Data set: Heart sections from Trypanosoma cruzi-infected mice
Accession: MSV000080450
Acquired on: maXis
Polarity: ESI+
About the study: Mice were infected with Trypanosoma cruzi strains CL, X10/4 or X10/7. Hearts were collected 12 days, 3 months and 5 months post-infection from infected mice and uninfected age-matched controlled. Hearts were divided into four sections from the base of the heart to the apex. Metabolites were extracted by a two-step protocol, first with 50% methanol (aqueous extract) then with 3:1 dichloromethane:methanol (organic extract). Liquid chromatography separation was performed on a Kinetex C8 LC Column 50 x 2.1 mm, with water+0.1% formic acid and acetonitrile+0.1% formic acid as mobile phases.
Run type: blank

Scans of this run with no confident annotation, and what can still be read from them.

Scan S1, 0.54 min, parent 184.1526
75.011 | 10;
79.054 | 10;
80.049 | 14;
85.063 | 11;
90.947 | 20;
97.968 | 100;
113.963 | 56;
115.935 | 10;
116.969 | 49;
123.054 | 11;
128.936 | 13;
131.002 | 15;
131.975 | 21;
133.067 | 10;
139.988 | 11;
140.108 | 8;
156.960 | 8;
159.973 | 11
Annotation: Reads as inorganic or metal-containing ion. This scan alone may not settle the call. Confidence 0.78.

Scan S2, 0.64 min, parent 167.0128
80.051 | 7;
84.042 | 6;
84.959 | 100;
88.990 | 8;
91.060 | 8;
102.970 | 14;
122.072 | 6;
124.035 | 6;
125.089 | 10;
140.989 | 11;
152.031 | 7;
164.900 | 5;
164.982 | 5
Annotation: Reads as inorganic or metal-containing ion. This scan alone may not settle the call. Confidence 0.78.

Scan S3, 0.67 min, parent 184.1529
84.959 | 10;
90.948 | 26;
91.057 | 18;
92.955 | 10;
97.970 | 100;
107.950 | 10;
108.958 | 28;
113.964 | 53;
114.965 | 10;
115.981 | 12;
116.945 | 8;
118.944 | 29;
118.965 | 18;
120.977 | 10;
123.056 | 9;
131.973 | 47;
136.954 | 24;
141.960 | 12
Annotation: Reads as inorganic or metal-containing ion. Confidence 0.80.

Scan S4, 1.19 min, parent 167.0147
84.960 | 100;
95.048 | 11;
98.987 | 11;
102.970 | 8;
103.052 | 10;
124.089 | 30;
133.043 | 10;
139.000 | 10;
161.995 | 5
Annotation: Reads as inorganic or metal-containing ion. Confidence 0.80.

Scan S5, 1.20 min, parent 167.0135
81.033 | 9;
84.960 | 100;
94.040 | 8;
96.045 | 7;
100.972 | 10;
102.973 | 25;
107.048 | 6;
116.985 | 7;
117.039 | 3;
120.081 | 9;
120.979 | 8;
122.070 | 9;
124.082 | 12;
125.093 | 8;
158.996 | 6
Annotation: Reads as inorganic or metal-containing ion. This scan alone may not settle the call. Confidence 0.78.

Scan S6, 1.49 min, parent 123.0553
78.034 | 11 C5H4N+;
79.869 | 1;
80.049 | 85 C5H6N+;
83.059 | 1;
91.880 | 1;
92.057 | 1;
95.059 | 2;
96.045 | 15 C5H6NO+;
97.049 | 1;
105.042 | 3;
105.068 | 1;
106.026 | 6;
123.055 | 100 precursor
Annotation: [M+H]+ of C6H6N2O, probably Nicotinamide, NC(=O)c1cccnc1. Confidence 0.90.
Possible structures for C6H6N2O [M+H]+ (probability): Nicotinamide, NC(=O)c1cccnc1: 0.90; none of these: 0.10

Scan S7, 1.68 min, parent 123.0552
78.033 | 8 C5H4N+;
79.040 | 1;
80.049 | 60 C5H6N+;
81.048 | 1;
95.026 | 1;
95.061 | 3 C5H7N2+;
96.045 | 12 C5H6NO+;
99.031 | 1;
106.029 | 1;
111.026 | 1;
123.055 | 100 precursor
Annotation: [M+H]+ of C6H6N2O, probably Nicotinamide, NC(=O)c1cccnc1. Confidence 0.89.
Possible structures for C6H6N2O [M+H]+ (probability): Nicotinamide, NC(=O)c1cccnc1: 0.89; none of these: 0.11

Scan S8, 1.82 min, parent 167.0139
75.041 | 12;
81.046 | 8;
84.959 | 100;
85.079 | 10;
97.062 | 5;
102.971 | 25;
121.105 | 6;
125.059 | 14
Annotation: Probably not a sample metabolite as such: calcium adduct ion, CaC5H7N2O2+. This scan alone may not settle the call. Confidence 0.83.

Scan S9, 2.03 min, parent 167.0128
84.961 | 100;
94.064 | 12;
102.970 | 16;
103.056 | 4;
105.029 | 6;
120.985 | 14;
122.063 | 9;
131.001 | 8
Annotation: Reads as inorganic or metal-containing ion. Confidence 0.80.

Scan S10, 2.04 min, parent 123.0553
78.033 | 9 C5H4N+;
80.050 | 62 C5H6N+;
81.042 | 1;
81.052 | 1;
95.061 | 1;
96.044 | 11 C5H6NO+;
105.044 | 1;
106.073 | 1;
107.028 | 1;
123.056 | 100 precursor
Annotation: [M+H]+ of C6H6N2O, probably Nicotinamide, NC(=O)c1cccnc1. Confidence 0.90.
Possible structures for C6H6N2O [M+H]+ (probability): Nicotinamide, NC(=O)c1cccnc1: 0.90; none of these: 0.10

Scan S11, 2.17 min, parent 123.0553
78.034 | 7 C5H4N+;
79.985 | 1;
80.050 | 61 C5H6N+;
81.048 | 1;
95.057 | 3;
96.044 | 14 C5H6NO+;
106.030 | 5 C6H4NO+;
123.055 | 100 precursor
Annotation: [M+H]+ of C6H6N2O, probably Nicotinamide, NC(=O)c1cccnc1. Likely class: Pyridines and derivatives. Confidence 0.89.
Possible structures for C6H6N2O [M+H]+ (probability): Nicotinamide, NC(=O)c1cccnc1: 0.89; none of these: 0.11

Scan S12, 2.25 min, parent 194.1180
84.960 | 13;
90.949 | 14;
91.055 | 7 C7H7+;
100.944 | 5;
105.042 | 10;
107.049 | 100 C7H7O+;
116.964 | 11;
121.991 | 7;
127.961 | 6;
128.934 | 6;
133.972 | 6;
134.974 | 5;
135.044 | 87 C8H7O2+;
136.049 | 19;
136.951 | 9;
146.946 | 6;
148.075 | 7 C9H10NO+;
194.117 | 26 precursor
Annotation: The ion is C11H16NO2+. This scan alone may not settle the call. Confidence 0.97.

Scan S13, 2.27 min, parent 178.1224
90.948 | 5;
91.054 | 100 C7H7+;
92.063 | 7;
100.971 | 3;
109.858 | 4;
113.963 | 3;
117.066 | 2;
119.050 | 28 C8H7O+;
120.049 | 4;
120.082 | 3;
121.040 | 4;
122.913 | 4;
123.082 | 4;
150.014 | 3;
151.009 | 3;
154.963 | 2;
174.895 | 3;
178.123 | 14 precursor
Annotation: The ion is C11H16NO+. This scan alone may not settle the call. Confidence 0.97.

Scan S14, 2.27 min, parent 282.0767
89.000 | 11;
89.966 | 10;
90.950 | 15;
110.070 | 16;
123.052 | 9;
136.975 | 11;
145.066 | 10 C10H9O+;
164.982 | 8;
169.048 | 9;
182.061 | 100 C12H8NO+;
195.072 | 10;
204.948 | 10;
210.056 | 48 C13H8NO2+;
210.090 | 42 C14H12NO+;
215.026 | 10;
236.066 | 9;
238.088 | 52 C15H12NO2+;
282.076 | 59 precursor
Annotation: Best ion formula, uncertain: C16H12NO4+. Confidence 0.59.
Possible structures for C16H11NO4 [M+H]+ (probability): 2-(3-methylphenyl)-1,3-dioxoisoindole-5-carboxylic acid, Cc1cccc(N2C(=O)c3ccc(C(=O)O)cc3C2=O)c1: 0.14; none of these: 0.86

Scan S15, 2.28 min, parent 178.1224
78.032 | 2;
84.959 | 2;
86.000 | 2;
91.054 | 100 C7H7+;
91.112 | 2;
92.057 | 3;
105.048 | 1;
109.021 | 1;
117.946 | 3;
119.049 | 33 C8H7O+;
120.053 | 2;
130.999 | 2;
132.075 | 2;
136.934 | 1;
166.037 | 2;
178.124 | 25 precursor
Annotation: The ion is C11H16NO+. This scan alone may not settle the call. Confidence 0.97.

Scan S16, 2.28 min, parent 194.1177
84.962 | 5;
93.071 | 3;
95.012 | 5 C5H3O2+;
105.045 | 6;
107.048 | 56 C7H7O+;
108.052 | 7;
108.982 | 4;
108.998 | 5;
116.967 | 4;
133.028 | 4;
134.964 | 4;
135.044 | 100 C8H7O2+;
136.045 | 8;
149.074 | 4;
164.983 | 3;
177.074 | 6;
188.921 | 6;
194.117 | 35 precursor
Annotation: The ion is C11H16NO2+. This scan alone may not settle the call. Confidence 0.98.
Possible structures for C11H16NO2 [M]+ (probability): (4-carboxyphenyl)methyl-trimethylazanium, C[N+](C)(C)Cc1ccc(C(=O)O)cc1: 0.24; none of these: 0.76

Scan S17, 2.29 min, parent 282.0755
77.036 | 6;
84.083 | 8;
91.056 | 6 C7H7+;
99.069 | 6;
110.071 | 15;
128.059 | 6;
149.014 | 7;
167.074 | 9;
180.086 | 9;
182.060 | 100 C12H8NO+;
183.062 | 11;
194.060 | 10 C13H8NO+;
210.056 | 33 C13H8NO2+;
210.091 | 63 C14H12NO+;
221.033 | 7;
238.082 | 21;
269.009 | 7;
282.074 | 48 precursor
Annotation: Best ion formula, uncertain: C16H12NO4+. This scan alone may not settle the call. Confidence 0.75.

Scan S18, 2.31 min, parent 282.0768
84.081 | 18;
103.046 | 8;
134.060 | 8 C8H8NO+;
147.100 | 10;
149.012 | 7;
182.060 | 100 C12H8NO+;
183.067 | 10;
210.057 | 47 C13H8NO2+;
210.091 | 29 C14H12NO+;
211.115 | 9;
211.942 | 9;
213.162 | 10;
216.979 | 8;
238.087 | 32 C15H12NO2+;
239.085 | 12;
246.999 | 7;
262.115 | 9;
282.077 | 52 precursor
Annotation: Best ion formula, uncertain: C16H12NO4+. Confidence 0.61.

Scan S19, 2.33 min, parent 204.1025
86.094 | 2;
87.047 | 3;
90.946 | 4;
93.003 | 2;
103.054 | 8 C8H7+;
120.080 | 11 C8H10N+;
121.066 | 4;
130.061 | 2;
133.047 | 2;
146.052 | 3;
148.076 | 22 C9H10NO+;
161.080 | 3;
164.957 | 3;
174.092 | 4 C11H12NO+;
175.102 | 3;
176.107 | 100 C11H14NO+;
177.111 | 11;
204.101 | 26 precursor
Annotation: C12H14NO2+; most likely C12H13NO2 as [M+H]+. No structure assigned. Confidence 0.81.
Possible structures for C12H13NO2 [M+H]+ (probability): 1-ethyl-5-hydroxy-2-methylindole-3-carbaldehyde, CCn1c(C)c(C=O)c2cc(O)ccc21: 0.37; none of these: 0.63

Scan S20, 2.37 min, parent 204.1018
77.005 | 3;
84.961 | 4;
91.055 | 7 C7H7+;
118.066 | 2;
119.091 | 3;
120.047 | 2;
120.080 | 5 C8H10N+;
132.074 | 3;
133.053 | 3;
133.088 | 3;
148.076 | 15 C9H10NO+;
149.084 | 7;
175.099 | 2;
176.064 | 2;
176.107 | 100 C11H14NO+;
177.110 | 8;
185.079 | 3;
204.102 | 44 precursor
Annotation: C12H14NO2+; most likely C12H13NO2 as [M+H]+. No structure assigned. Likely class: Indoles and derivatives. Confidence 0.80.
Possible structures for C12H13NO2 [M+H]+ (probability): 1-ethyl-5-hydroxy-2-methylindole-3-carbaldehyde, CCn1c(C)c(C=O)c2cc(O)ccc21: 0.37; none of these: 0.63

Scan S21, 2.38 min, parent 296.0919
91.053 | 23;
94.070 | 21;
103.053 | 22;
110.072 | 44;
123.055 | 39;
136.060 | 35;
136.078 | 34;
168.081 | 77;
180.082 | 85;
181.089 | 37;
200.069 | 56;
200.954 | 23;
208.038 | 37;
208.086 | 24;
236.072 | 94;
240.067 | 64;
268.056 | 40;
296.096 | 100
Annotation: Precursor loses C2H4O2 to 236.072.

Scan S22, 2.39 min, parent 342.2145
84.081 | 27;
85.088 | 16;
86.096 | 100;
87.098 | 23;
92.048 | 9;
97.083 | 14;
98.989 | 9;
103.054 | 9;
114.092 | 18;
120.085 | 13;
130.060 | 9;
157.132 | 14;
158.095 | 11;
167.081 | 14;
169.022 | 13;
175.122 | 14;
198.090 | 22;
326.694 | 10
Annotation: Small ions: 86.096 C5H12N+, 84.081 C5H10N+. Often a marker: 86.096 (leucine or isoleucine immonium), 84.081 (lysine or pipecolate immonium); isomers are possible.

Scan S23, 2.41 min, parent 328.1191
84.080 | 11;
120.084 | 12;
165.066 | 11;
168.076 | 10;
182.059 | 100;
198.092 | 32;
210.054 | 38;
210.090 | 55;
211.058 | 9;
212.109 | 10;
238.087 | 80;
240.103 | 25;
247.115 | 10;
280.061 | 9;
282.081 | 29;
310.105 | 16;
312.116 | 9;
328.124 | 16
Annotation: Tentative formulas, best first: C13H23NNaO5S+, score 0.28. Precursor loses C6H10O4 to 182.059. Small ions: 84.080 C5H10N+.

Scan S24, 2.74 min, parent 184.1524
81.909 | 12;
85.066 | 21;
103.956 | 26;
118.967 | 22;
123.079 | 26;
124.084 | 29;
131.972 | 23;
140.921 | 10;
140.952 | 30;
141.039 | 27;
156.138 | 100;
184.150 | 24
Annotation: Reads as inorganic or metal-containing ion. This scan alone may not settle the call. Confidence 0.76.

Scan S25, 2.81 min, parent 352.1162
80.048 | 17 C3H7NNa+;
84.077 | 13;
92.046 | 13 C4H7NNa+;
94.062 | 17 C4H9NNa+;
102.031 | 21 C5H5NNa+;
134.033 | 14;
139.072 | 15 C6H12NaO2+;
157.110 | 24;
170.959 | 16;
183.119 | 12;
212.067 | 17 C11H11NNaO2+;
240.103 | 33 C15H14NO2+;
246.108 | 16;
312.109 | 17;
332.077 | 18;
334.113 | 23;
336.103 | 12;
352.113 | 100 precursor
Annotation: C18H19NNaO5+; most likely C18H19NO5 as [M+Na]+. No structure assigned. Another ion of the same compound would help confirm this. Confidence 0.90.
